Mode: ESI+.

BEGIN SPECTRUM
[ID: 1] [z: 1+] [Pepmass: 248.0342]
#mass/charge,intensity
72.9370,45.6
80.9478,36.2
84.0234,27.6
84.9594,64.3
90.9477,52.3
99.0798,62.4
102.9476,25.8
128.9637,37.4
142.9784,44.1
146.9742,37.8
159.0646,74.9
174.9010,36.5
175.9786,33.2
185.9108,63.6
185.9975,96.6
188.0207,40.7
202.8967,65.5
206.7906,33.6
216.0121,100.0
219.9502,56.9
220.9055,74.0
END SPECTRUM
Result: Reads as inorganic or metal-containing ion. The spectrum may be mixed. It comes off at 766 s. Collision energy 32.

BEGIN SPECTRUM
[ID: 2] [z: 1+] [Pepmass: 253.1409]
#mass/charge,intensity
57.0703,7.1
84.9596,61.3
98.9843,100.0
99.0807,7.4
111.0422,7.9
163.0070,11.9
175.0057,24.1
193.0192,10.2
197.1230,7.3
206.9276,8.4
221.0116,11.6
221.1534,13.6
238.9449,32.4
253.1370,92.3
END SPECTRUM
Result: Low-mass fragments fit 99.0807 C6H11O+, 57.0703 C4H9+. It comes off at 767 s. Collision energy 32.

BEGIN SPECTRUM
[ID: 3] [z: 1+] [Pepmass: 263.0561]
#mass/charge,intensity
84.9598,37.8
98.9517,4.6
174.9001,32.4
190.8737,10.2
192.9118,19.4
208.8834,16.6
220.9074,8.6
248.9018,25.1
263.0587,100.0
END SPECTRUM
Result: Reads as inorganic or metal-containing ion. It comes off at 763 s. Collision energy 32.

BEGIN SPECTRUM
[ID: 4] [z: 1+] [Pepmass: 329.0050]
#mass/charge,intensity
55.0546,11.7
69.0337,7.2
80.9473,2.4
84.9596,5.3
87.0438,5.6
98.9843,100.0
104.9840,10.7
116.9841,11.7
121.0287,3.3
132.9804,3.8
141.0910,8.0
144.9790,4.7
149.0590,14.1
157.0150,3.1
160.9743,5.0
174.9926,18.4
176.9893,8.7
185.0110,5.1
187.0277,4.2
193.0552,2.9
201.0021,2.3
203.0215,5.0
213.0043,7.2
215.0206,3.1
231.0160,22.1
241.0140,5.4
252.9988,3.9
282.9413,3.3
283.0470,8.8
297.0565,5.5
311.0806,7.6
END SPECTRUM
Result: Tentative composition C9H19Cl3O4P+. What was isolated is the M+2 isotope of that ion. The spectrum may be mixed. It comes off at 764 s. Collision energy 32.

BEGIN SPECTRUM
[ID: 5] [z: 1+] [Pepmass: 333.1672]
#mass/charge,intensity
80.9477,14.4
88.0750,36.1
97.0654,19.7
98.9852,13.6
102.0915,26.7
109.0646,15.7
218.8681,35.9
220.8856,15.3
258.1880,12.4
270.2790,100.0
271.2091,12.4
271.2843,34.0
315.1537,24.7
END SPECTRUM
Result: Tentative composition C17H26NaO5+. Another ion of the same compound would help confirm this. It comes off at 766 s. Collision energy 32.

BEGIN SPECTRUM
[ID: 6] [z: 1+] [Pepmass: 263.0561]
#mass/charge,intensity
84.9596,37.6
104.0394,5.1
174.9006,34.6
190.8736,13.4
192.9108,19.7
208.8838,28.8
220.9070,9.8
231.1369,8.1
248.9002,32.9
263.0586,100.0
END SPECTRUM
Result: Reads as inorganic or metal-containing ion. It comes off at 768 s. Collision energy 32.

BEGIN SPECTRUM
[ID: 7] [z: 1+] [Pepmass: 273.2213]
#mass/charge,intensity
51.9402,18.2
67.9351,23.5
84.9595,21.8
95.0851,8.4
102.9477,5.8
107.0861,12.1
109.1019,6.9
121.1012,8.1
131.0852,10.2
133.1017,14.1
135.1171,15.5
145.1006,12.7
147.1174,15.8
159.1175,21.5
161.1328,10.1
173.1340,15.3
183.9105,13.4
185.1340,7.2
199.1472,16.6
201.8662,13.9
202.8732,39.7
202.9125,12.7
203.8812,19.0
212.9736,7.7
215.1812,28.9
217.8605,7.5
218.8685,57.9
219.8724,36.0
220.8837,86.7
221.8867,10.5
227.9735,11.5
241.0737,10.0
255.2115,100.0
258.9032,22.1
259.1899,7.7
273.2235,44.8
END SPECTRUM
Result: Composition C19H29O+; not identified further. It comes off at 764 s. Collision energy 32.

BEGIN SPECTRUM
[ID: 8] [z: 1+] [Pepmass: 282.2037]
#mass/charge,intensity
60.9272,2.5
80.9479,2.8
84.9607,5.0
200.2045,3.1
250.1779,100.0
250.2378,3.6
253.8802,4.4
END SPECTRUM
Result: Precursor loses CH4O to 250.1779. It comes off at 768 s. Collision energy 32.

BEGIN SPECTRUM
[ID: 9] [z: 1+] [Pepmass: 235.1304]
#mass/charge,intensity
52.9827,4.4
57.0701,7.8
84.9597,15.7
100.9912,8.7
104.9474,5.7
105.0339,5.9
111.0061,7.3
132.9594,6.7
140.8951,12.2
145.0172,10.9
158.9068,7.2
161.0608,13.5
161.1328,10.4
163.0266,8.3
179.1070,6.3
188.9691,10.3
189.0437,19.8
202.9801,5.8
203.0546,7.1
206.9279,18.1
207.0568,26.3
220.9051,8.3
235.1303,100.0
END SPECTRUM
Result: Tentative composition C12H20NaO3+. Possibly formed in the source. The spectrum may be mixed. It comes off at 766 s. Collision energy 32.

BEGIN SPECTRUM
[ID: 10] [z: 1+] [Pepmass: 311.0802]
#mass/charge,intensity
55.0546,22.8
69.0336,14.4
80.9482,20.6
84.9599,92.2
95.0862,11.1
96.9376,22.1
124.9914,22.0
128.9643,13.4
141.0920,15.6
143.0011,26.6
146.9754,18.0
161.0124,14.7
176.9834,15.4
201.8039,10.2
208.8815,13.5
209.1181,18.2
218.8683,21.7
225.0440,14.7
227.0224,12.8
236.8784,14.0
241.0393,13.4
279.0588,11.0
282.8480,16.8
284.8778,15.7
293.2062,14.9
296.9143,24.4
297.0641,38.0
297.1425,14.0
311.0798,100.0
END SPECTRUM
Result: Low-mass fragments fit 69.0336 C4H5O+, 55.0546 C4H7+. It comes off at 767 s. Collision energy 32.

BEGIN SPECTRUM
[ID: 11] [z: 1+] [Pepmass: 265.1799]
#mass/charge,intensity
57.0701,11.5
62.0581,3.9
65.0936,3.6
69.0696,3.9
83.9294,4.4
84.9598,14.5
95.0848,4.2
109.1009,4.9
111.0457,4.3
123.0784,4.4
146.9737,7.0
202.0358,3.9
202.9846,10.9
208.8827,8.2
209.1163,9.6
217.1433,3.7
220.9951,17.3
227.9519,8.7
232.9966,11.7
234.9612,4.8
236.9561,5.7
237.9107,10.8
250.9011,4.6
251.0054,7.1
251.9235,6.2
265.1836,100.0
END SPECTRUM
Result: Precursor loses C4H8 to 209.1163. Low-mass fragments fit 109.1009 C8H13+, 69.0696 C5H9+, 57.0701 C4H9+. The spectrum may be mixed. It comes off at 767 s. Collision energy 32.

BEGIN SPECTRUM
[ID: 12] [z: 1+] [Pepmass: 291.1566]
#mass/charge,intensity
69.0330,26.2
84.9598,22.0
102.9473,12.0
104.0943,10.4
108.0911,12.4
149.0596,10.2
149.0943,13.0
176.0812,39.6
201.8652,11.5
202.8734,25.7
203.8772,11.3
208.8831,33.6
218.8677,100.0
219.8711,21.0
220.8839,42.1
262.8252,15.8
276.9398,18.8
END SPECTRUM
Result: Reads as inorganic or metal-containing ion. The spectrum may be mixed. It comes off at 765 s. Collision energy 32.

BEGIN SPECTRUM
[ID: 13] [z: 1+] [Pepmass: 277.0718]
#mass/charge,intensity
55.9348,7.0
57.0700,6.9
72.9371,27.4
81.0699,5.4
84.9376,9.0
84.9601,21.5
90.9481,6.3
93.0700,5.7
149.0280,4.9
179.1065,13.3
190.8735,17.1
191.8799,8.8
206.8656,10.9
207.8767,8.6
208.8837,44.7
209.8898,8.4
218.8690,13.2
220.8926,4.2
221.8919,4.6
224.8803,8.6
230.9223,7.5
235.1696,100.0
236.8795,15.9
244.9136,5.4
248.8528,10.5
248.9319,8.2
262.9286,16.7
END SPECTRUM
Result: Reads as inorganic or metal-containing ion. The spectrum may be mixed. It comes off at 763 s. Collision energy 32.

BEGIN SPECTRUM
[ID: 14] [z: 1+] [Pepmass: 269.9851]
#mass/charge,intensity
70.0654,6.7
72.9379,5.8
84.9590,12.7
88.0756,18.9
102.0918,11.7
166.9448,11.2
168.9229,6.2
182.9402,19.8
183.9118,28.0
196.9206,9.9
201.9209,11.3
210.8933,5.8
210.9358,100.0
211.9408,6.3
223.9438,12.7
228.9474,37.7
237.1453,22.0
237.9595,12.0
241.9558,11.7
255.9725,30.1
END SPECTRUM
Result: Reads as inorganic or metal-containing ion. It comes off at 765 s. Collision energy 32.

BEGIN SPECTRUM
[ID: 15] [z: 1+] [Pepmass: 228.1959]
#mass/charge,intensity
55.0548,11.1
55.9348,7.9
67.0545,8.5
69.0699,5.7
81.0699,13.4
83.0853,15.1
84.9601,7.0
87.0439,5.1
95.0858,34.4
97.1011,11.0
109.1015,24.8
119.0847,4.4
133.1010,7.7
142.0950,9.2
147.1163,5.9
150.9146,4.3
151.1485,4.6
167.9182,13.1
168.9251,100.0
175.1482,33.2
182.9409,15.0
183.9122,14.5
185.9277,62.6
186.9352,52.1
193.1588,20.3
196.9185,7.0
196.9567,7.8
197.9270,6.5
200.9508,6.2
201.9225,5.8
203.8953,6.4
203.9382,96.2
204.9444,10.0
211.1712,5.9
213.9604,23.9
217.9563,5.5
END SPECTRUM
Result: Tentative composition C13H26NO2+. This spectrum alone may not be enough to confirm it. Much of the strong signal is not assigned to this ion. The spectrum may be mixed. It comes off at 766 s. Collision energy 32.

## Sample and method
Species: Homo sapiens
MS platform: Thermo Q Exactive HF-X Orbitrap
Preparation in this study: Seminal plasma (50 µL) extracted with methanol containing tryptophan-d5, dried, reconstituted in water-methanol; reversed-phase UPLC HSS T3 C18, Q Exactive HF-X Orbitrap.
Material: NIST SRM 1950 blood plasma
Run type: standard
Sample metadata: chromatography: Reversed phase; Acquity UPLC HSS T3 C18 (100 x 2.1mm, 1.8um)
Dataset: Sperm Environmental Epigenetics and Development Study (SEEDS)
